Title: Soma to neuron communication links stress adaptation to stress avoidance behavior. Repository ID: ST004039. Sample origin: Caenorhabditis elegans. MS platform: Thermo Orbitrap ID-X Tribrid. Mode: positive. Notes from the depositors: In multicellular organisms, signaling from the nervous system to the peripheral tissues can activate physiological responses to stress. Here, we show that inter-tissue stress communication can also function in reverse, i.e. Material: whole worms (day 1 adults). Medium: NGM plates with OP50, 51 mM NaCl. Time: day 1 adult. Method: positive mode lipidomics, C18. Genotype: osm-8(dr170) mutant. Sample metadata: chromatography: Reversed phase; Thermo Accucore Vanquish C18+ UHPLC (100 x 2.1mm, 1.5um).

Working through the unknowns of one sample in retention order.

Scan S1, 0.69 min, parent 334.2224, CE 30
60.0808	100
97.0646	45	C6H9O+
101.0591	32	C5H9O2+
130.0627	25
243.1356	40
245.8713	24
-> Composition C16H32NO6+; not identified further. A better scan would help confirm this. The spectrum may be mixed.

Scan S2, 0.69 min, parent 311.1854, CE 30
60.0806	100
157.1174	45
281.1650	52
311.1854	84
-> Ion formula probably C17H27O5+. A better scan would help confirm this. The spectrum may be mixed.

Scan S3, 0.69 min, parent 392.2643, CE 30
60.0807	100	C3H10N+
102.1275	71	C6H16N+
118.1224	52	C6H16NO+
149.0233	77	C8H5O3+
150.0267	55
-> Ion formula probably C19H38NO7+. Another ion of the same compound would help confirm this. The spectrum may be mixed.

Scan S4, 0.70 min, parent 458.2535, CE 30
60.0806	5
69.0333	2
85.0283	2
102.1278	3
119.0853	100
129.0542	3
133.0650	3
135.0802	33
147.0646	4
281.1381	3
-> Tentative formulas, best first: C26H36NO6+ 0.88. Under C26H36NO6+: fragment formulas: 135.0802 C9H11O+, 119.0853 C9H11+, 60.0806 C3H10N+. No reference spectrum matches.

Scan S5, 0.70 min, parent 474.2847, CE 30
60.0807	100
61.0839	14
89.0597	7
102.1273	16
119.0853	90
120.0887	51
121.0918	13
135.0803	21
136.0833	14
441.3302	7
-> Low-mass fragments fit 135.0803 C9H11O+, 119.0853 C9H11+, 102.1273 C6H16N+, 89.0597 C4H9O2+, 60.0807 C3H10N+. Formula: undetermined. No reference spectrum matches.

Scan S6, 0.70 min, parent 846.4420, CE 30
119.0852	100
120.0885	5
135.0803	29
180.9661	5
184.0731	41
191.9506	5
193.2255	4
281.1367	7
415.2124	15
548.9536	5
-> Low-mass fragments fit 135.0803 C9H11O+, 119.0852 C9H11+. Formula: undetermined. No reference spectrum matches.

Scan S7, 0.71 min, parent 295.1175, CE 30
83.0540	17
89.1073	19
133.0645	100	C9H9O+
149.0235	86	C8H5O3+
295.1155	41	C15H19O6+ precursor
-> Ion formula probably C15H19O6+.

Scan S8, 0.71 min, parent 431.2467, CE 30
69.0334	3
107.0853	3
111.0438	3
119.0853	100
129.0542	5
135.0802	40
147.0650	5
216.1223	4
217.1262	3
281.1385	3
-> Composition C21H36NO8+; not identified further. What was isolated is the M+1 isotope of that ion.
